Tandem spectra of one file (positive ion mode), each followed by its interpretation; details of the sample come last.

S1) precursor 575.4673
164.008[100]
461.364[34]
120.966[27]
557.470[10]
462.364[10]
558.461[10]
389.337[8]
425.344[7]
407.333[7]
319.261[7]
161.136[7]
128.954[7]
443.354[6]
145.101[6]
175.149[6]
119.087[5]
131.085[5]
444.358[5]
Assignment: Main product ions: 461.364 C29H49O4+, 443.354 C29H47O3+. Best ion formula, uncertain: C36H63O5+. Much of the strong signal is not assigned to this ion. tR 8.1 min.

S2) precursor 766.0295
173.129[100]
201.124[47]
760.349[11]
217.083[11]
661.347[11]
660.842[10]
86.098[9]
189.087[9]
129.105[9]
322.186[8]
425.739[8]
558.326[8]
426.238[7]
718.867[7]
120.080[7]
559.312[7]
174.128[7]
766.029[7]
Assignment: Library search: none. Formula: undetermined. Small ions: 174.128 C12H16N+, 120.080 C8H10N+. tR 3.4 min.

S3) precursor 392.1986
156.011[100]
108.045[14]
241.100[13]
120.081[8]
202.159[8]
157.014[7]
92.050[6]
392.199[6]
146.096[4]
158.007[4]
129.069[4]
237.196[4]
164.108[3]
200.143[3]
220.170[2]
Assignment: Fragment formulas: 156.011 C6H6NO2S+, 108.045 C6H6NO+. Tentatively CC(C)CN(CC(O)C(N)Cc1ccccc1)S(=O)(=O)c1ccc(N)cc1 or a related isomer (C20H29N3O3S, [M+H]+). Class: Benzene and substituted derivatives. (p = 0.53). tR 5.1 min.
Ranked candidates for C20H29N3O3S [M+H]+: CC(C)CN(CC(O)C(N)Cc1ccccc1)S(=O)(=O)c1ccc(N)cc1 (0.42) | other (0.58)

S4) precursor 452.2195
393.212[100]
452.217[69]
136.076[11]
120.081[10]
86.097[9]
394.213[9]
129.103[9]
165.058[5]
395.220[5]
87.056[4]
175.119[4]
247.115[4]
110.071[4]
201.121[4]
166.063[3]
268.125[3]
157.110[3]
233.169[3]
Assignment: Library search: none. Formula: undetermined. Small ions: 136.076 C8H10NO+, 120.081 C8H10N+, 86.097 C5H12N+. tR 3.0 min.

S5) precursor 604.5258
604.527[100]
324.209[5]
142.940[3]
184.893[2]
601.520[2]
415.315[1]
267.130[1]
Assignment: Ion formula C36H71NNaO4+; adduct and structure open. This ion alone may not settle the call. tR 9.5 min.

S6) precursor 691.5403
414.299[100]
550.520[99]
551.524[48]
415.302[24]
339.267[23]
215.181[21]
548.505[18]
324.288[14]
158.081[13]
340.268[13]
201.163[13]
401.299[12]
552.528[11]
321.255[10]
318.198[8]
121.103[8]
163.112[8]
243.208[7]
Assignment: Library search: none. Formula: undetermined. Mass differences fit C2H8NO4P to 550.520. Small ions: 163.112 C11H15O+. tR 9.3 min.

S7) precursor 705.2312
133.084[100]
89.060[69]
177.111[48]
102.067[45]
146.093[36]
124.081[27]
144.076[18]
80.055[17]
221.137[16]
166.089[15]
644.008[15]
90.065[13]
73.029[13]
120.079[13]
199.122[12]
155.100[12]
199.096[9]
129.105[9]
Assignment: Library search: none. Formula: undetermined. Small ions: 89.060 C4H9O2+, 73.029 C3H5O2+. tR 5.0 min.

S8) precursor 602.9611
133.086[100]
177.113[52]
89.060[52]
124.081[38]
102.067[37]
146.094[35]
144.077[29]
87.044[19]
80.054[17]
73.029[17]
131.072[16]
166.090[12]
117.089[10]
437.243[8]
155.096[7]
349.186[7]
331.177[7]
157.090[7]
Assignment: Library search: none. Formula: undetermined. Small ions: 144.077 C5H10N3O2+, 89.060 C4H9O2+, 87.044 C4H7O2+, 73.029 C3H5O2+. tR 4.9 min.

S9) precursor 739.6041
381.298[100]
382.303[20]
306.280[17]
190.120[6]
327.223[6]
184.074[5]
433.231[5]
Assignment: Best ion formula, uncertain: C42H84NaO8+. (p = 0.88). tR 8.4 min.

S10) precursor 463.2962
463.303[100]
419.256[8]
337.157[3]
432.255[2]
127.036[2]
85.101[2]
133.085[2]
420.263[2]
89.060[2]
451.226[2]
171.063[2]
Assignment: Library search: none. Formula: undetermined. Mass differences fit CH5N to 432.255. Small ions: 89.060 C4H9O2+, 85.101 C6H13+. tR 6.9 min.

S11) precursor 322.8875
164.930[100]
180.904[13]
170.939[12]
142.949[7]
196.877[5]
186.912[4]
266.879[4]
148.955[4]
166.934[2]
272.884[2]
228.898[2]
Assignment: Reads as inorganic or metal-containing ion. (p = 0.65). tR 0.2 min.

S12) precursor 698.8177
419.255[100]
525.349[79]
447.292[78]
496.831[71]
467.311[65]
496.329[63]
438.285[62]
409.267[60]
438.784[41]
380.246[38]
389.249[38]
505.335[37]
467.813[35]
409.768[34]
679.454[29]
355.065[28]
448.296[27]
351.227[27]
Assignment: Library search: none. Formula: undetermined. tR 10.8 min.

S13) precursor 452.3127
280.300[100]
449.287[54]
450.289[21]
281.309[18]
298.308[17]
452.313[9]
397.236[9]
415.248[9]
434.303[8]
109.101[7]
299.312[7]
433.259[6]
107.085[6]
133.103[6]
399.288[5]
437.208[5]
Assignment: Peaks explained: 434.303 C22H45NO5P+, 399.288 C19H44O6P+, 280.300 C19H38N+, 109.101 C8H13+, 107.085 C8H11+. Best ion formula, uncertain: C22H47NO6P+. (p = 0.83). tR 6.9 min.

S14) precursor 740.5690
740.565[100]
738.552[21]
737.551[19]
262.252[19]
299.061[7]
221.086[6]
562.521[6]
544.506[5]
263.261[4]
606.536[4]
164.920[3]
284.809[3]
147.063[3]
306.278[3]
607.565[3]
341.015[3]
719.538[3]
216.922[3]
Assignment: Best ion formula, uncertain: C42H78NO9+. This scan alone may not settle the call. tR 9.7 min.

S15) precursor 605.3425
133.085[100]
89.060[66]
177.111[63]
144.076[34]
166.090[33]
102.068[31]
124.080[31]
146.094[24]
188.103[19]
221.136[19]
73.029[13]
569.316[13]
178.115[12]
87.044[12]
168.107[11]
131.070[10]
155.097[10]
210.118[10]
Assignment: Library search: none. Formula: undetermined. Small ions: 89.060 C4H9O2+, 87.044 C4H7O2+, 73.029 C3H5O2+. tR 5.0 min.

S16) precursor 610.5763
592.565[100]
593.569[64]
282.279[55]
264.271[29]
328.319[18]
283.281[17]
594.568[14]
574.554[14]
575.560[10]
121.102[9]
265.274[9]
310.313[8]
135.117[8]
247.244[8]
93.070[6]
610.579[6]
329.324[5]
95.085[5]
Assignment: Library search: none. Formula: undetermined. Mass differences fit H2O to 592.565, 2 H2O to 574.554. Small ions: 135.117 C10H15+, 95.085 C7H11+, 93.070 C7H9+. tR 11.3 min.

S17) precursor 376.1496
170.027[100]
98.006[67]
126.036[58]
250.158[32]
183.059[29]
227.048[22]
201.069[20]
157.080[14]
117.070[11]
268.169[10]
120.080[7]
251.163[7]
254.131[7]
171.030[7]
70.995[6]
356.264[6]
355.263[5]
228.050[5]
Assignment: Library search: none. Formula: undetermined. Small ions: 120.080 C8H10N+, 117.070 C9H9+. tR 5.2 min.

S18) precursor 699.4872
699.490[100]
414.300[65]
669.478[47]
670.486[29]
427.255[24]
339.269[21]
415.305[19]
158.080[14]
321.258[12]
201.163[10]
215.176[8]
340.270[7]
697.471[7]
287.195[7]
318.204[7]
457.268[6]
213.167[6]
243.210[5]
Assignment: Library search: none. Formula: undetermined. Mass differences fit CH2O to 669.478. tR 10.1 min.

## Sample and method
Organism: Homo sapiens
Acquired on: maXis
Preparation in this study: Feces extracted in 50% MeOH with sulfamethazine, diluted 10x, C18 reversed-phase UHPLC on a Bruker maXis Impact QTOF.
Run details: treatment: with buffer; method: C18 RP-UHPLC, Bruker maXis Impact; clinical group: HIV infection with opioid and methamphetamine addiction; extract: 50% methanol; material: feces
Dataset: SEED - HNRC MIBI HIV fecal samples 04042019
